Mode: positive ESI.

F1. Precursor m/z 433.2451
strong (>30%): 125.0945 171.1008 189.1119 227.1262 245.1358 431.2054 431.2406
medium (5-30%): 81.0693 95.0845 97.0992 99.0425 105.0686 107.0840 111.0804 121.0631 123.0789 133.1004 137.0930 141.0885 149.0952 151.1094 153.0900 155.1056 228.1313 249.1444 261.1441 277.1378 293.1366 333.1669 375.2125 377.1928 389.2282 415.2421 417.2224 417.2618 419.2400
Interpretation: Small ions: 171.1008 C9H15O3+, 155.1056 C9H15O2+, 149.0952 C10H13O+, 133.1004 C10H13+, 107.0840 C8H11+, 105.0686 C8H9+, 95.0845 C7H11+, 81.0693 C6H9+. Elutes at 330 s.

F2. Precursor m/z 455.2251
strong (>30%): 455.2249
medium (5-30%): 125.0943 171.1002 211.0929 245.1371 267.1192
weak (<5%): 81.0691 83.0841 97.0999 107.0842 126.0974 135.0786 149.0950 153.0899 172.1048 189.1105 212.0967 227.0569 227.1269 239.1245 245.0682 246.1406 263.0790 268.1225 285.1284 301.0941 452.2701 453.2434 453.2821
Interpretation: Small ions: 171.1002 C9H15O3+, 107.0842 C8H11+, 97.0999 C7H13+. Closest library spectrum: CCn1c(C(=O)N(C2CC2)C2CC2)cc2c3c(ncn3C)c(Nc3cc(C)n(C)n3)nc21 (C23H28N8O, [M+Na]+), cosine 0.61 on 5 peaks; too weak to name it. Elutes at 323 s.

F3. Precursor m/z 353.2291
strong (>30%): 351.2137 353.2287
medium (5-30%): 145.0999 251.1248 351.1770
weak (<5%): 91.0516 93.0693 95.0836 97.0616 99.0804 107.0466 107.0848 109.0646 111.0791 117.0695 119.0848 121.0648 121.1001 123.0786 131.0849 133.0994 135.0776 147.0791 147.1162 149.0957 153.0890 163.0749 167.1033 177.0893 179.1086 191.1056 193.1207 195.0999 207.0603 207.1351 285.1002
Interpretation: Ion formula probably C18H34NaO5+. A better scan would help confirm this. Elutes at 332 s.

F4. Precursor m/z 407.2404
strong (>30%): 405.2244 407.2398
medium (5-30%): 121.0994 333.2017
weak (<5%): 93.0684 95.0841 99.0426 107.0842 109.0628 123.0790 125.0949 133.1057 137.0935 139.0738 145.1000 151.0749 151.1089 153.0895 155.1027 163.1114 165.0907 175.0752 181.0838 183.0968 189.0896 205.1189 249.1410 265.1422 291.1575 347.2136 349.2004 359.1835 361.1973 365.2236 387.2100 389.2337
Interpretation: Ranked ion formulas (unconfirmed): C23H35O6+, score 0.75. If right, neutral C23H34O6, [M+H]+. Under C23H35O6+: main product ions: 359.1835 C21H27O5+, 333.2017 C20H29O4+, 291.1575 C17H23O4+, 265.1422 C15H21O4+, 189.0896 C12H13O2+, 181.0838 C10H13O3+, 153.0895 C9H13O2+, 145.1000 C11H13+, 139.0738 C8H11O2+, 123.0790 C8H11O+, 121.0994 C9H13+, 109.0628 C7H9O+, 107.0842 C8H11+, 99.0426 C5H7O2+, 95.0841 C7H11+, 93.0684 C7H9+. Elutes at 342 s.

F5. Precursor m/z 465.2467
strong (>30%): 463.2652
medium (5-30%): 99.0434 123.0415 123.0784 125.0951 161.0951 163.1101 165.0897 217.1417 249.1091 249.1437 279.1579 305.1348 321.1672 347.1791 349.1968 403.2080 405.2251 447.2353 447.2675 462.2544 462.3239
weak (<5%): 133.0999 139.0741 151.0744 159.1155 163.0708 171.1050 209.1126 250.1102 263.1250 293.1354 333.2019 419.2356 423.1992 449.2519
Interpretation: Small ions: 125.0951 C8H13O+, 99.0434 C5H7O2+. Elutes at 340 s.

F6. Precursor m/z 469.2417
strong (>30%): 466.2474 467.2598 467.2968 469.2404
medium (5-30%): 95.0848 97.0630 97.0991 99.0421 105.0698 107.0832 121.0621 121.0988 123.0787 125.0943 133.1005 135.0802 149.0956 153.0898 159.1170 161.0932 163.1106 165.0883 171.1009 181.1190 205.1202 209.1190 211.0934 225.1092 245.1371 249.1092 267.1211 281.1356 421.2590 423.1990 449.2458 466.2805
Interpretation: Small ions: 163.1106 C11H15O+, 149.0956 C10H13O+, 133.1005 C10H13+, 105.0698 C8H9+, 95.0848 C7H11+. Elutes at 339 s.

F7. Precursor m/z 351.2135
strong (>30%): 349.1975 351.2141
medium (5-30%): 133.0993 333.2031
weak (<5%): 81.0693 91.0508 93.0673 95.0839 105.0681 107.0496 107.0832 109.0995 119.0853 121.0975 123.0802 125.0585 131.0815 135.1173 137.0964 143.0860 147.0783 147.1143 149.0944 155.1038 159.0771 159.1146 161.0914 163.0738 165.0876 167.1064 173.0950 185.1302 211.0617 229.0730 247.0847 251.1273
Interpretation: Ion formula probably C20H31O5+. A better scan would help confirm this. Elutes at 331 s.

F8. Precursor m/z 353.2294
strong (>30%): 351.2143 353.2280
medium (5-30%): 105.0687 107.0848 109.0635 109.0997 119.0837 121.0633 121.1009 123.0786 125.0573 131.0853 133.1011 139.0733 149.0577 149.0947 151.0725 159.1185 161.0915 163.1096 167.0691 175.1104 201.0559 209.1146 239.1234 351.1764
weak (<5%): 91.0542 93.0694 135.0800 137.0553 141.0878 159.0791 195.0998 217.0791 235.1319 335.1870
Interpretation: Ion formula probably C18H34NaO5+. A better scan would help confirm this. Elutes at 339 s.

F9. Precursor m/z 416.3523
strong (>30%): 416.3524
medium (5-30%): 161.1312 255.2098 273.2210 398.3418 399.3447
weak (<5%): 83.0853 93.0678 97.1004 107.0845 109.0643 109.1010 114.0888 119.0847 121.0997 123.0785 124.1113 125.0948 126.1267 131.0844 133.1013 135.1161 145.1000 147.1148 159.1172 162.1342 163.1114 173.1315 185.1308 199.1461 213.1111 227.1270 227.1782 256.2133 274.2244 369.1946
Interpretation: Small ions: 173.1315 C13H17+, 161.1312 C12H17+, 147.1148 C11H15+, 145.1000 C11H13+, 135.1161 C10H15+, 126.1267 C8H16N+, 124.1113 C8H14N+, 121.0997 C9H13+, 109.1010 C8H13+, 109.0643 C7H9O+, 107.0845 C8H11+. Elutes at 334 s.

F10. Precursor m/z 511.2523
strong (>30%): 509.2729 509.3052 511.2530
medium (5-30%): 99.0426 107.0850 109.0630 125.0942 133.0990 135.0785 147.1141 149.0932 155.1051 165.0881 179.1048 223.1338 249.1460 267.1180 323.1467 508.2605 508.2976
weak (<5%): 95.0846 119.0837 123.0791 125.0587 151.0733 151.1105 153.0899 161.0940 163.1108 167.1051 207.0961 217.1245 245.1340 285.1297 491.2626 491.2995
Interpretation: Small ions: 163.1108 C11H15O+, 151.1105 C10H15O+, 125.0587 C7H9O2+, 119.0837 C9H11+, 107.0850 C8H11+, 95.0846 C7H11+. Elutes at 330 s.

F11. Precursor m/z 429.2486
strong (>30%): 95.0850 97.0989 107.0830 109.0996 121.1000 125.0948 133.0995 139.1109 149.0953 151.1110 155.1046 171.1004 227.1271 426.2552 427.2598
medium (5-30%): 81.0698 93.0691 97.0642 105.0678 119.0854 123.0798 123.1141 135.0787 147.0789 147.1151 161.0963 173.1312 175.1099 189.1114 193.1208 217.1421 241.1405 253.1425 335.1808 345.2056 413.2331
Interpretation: Ion C22H37O8+, likely [M+H]+ of C22H36O8; structure open. Elutes at 342 s.
Annotated peaks: 81.0698: C6H9+; 93.0691: C7H9+; 95.0850: C7H11+; 97.0642: C6H9O+; 105.0678: C8H9+; 109.0996: C8H13+; 119.0854: C9H11+; 121.1000: C9H13+; 123.0798: C8H11O+; 125.0948: C8H13O+; 133.0995: C10H13+; 135.0787: C9H11O+; 139.1109: C9H15O+; 147.0789: C10H11O+; 147.1151: C11H15+; 149.0953: C10H13O+; 151.1110: C10H15O+; 155.1046: C9H15O2+; 171.1004: C9H15O3+; 173.1312: C13H17+; 175.1099: C12H15O+; 189.1114: C9H17O4+; 193.1208: C12H17O2+; 217.1421: C11H21O4+; 241.1405: C13H21O4+ (loss of C9H16O4); 253.1425: C14H21O4+ (loss of C8H16O4); 335.1808: C19H27O5+ (loss of C3H10O3)

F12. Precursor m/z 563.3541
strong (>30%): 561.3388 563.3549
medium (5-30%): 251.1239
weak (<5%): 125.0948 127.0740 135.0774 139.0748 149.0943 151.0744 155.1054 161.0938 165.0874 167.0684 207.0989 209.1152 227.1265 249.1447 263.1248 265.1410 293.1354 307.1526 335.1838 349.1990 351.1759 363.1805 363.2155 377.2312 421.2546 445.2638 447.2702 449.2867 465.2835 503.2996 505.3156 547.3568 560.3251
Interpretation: Ranked ion formulas (unconfirmed): C32H51O8+, score 0.60. Under C32H51O8+: assigned ions: 449.2867 C26H41O6+, 447.2702 C26H39O6+, 421.2546 C24H37O6+, 349.1990 C20H29O5+, 265.1410 C15H21O4+, 251.1239 C14H19O4+, 227.1265 C12H19O4+, 207.0989 C12H15O3+, 151.0744 C9H11O2+, 139.0748 C8H11O2+, 125.0948 C8H13O+. Elutes at 340 s.

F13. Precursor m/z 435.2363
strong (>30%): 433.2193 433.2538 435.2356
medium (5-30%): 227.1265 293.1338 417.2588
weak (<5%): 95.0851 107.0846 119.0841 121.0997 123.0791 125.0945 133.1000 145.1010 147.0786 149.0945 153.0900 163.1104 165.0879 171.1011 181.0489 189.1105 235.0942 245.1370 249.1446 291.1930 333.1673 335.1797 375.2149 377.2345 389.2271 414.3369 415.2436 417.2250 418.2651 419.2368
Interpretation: Small ions: 133.1000 C10H13+, 95.0851 C7H11+. Elutes at 320 s.

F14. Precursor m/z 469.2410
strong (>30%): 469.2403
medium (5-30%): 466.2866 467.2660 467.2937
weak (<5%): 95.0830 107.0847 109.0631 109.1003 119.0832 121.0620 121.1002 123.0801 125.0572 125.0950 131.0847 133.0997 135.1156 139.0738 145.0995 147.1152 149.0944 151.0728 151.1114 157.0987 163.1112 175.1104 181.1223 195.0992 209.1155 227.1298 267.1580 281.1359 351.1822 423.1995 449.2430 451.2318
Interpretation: Small ions: 163.1112 C11H15O+, 147.1152 C11H15+, 145.0995 C11H13+, 135.1156 C10H15+, 133.0997 C10H13+, 131.0847 C10H11+, 123.0801 C8H11O+, 121.1002 C9H13+, 109.1003 C8H13+, 107.0847 C8H11+. Elutes at 341 s.

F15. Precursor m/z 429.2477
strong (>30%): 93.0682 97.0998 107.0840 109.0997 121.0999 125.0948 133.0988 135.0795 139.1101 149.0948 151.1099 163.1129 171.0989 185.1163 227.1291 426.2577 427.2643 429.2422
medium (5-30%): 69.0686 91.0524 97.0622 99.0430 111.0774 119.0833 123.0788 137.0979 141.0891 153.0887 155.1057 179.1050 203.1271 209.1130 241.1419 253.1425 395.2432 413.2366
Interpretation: Ion C22H37O8+, likely [M+H]+ of C22H36O8; structure open. A better scan would help confirm this. Elutes at 341 s.
Annotated peaks: 69.0686: C5H9+; 91.0524: C7H7+; 93.0682: C7H9+; 97.0998: C7H13+; 99.0430: C5H7O2+; 107.0840: C8H11+; 109.0997: C8H13+; 119.0833: C9H11+; 121.0999: C9H13+; 123.0788: C8H11O+; 125.0948: C8H13O+; 135.0795: C9H11O+; 139.1101: C9H15O+; 141.0891: C8H13O2+; 149.0948: C10H13O+; 151.1099: C10H15O+; 153.0887: C9H13O2+; 155.1057: C9H15O2+; 171.0989: C9H15O3+; 179.1050: C11H15O2+; 185.1163: C10H17O3+; 241.1419: C13H21O4+ (loss of C9H16O4); 429.2422: C22H37O8+ precursor

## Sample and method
Sample origin: Homo sapiens
Mass spectrometer: maXis
Preparation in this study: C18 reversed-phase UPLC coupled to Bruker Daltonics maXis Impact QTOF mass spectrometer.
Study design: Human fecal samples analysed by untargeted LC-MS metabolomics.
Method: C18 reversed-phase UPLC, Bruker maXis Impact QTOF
Material: feces
Title: ONR - Human- QTOF
